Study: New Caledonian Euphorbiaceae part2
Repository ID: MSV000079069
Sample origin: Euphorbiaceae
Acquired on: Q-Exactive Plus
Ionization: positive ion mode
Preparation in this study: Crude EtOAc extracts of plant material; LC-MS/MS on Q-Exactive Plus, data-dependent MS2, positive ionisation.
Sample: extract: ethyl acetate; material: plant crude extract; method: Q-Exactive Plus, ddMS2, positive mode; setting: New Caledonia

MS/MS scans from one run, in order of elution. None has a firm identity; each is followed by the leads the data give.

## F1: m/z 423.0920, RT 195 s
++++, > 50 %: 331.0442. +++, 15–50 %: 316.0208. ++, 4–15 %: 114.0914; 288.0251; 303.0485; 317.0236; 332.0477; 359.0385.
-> No confident formula. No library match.

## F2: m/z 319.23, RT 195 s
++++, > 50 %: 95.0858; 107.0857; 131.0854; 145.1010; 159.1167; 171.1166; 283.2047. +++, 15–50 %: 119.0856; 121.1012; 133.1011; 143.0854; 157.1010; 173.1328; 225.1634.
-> Fragments with one fitting formula: 119.0856 C9H11+, 107.0857 C8H11+, 95.0858 C7H11+. No confident formula. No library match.

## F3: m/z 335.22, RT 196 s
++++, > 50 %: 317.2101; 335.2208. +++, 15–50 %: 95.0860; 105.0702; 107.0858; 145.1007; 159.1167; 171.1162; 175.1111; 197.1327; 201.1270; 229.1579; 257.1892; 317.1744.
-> Fragments with one fitting formula: 159.1167 C12H15+, 107.0858 C8H11+, 105.0702 C8H9+, 95.0860 C7H11+. No confident formula. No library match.

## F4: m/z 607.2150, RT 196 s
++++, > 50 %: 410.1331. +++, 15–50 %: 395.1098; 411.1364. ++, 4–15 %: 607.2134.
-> No confident formula. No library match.

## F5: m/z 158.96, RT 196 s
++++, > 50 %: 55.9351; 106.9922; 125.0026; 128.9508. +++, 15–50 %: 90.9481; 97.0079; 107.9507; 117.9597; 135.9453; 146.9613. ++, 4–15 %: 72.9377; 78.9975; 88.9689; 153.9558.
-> Likely inorganic or metal-containing ion. (p = 0.80)

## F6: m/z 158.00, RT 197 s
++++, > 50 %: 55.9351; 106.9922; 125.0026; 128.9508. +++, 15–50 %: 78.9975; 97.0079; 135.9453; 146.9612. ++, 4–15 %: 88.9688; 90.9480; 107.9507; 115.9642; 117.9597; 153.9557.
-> Likely inorganic or metal-containing ion. (p = 0.80)

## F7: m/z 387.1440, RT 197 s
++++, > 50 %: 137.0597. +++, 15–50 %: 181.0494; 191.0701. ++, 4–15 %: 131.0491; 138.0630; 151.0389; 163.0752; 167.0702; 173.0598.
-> Fragments with one fitting formula: 151.0389 C8H7O3+, 131.0491 C9H7O+. No confident formula. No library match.

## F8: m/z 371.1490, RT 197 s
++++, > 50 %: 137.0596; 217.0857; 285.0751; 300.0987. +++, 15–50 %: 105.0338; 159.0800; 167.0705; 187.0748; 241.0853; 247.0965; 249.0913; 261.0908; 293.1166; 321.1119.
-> No confident formula. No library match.

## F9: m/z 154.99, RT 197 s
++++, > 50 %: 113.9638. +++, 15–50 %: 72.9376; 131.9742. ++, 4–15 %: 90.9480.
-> Likely inorganic or metal-containing ion. (p = 0.80)

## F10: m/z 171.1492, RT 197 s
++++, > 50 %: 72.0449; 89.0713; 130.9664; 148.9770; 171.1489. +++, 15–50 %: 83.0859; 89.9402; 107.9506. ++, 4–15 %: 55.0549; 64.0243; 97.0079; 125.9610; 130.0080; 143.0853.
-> Fragments with one fitting formula: 89.0713 C3H9N2O+, 83.0859 C6H11+, 72.0449 C3H6NO+. No confident formula. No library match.

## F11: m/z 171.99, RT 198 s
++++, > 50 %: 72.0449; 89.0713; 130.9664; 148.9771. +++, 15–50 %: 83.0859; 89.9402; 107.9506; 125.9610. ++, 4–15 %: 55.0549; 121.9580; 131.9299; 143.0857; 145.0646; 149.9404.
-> Likely inorganic or metal-containing ion. (p = 0.80)

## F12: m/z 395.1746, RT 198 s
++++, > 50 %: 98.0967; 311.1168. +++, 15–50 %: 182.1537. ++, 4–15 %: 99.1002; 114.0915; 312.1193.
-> Fragments with one fitting formula: 114.0915 C6H12NO+, 98.0967 C6H12N+. No confident formula. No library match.

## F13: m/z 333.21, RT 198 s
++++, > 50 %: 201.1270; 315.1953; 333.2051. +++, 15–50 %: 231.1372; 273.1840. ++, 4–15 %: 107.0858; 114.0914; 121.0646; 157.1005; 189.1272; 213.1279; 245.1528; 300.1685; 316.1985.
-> Fragments with one fitting formula: 121.0646 C8H9O+, 114.0914 C6H12NO+, 107.0858 C8H11+. No confident formula. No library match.

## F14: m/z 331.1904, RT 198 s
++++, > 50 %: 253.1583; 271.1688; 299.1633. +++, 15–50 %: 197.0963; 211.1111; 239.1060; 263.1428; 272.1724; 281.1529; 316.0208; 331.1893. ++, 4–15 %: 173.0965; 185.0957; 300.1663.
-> No confident formula. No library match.

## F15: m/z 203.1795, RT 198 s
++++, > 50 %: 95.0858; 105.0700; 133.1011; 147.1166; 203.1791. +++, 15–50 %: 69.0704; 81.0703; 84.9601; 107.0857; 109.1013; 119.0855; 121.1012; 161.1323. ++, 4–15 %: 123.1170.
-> Fragments with one fitting formula: 133.1011 C10H13+, 123.1170 C9H15+, 121.1012 C9H13+, 119.0855 C9H11+, 109.1013 C8H13+, 107.0857 C8H11+, 105.0700 C8H9+, 95.0858 C7H11+, 81.0703 C6H9+, 69.0704 C5H9+. No confident formula. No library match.
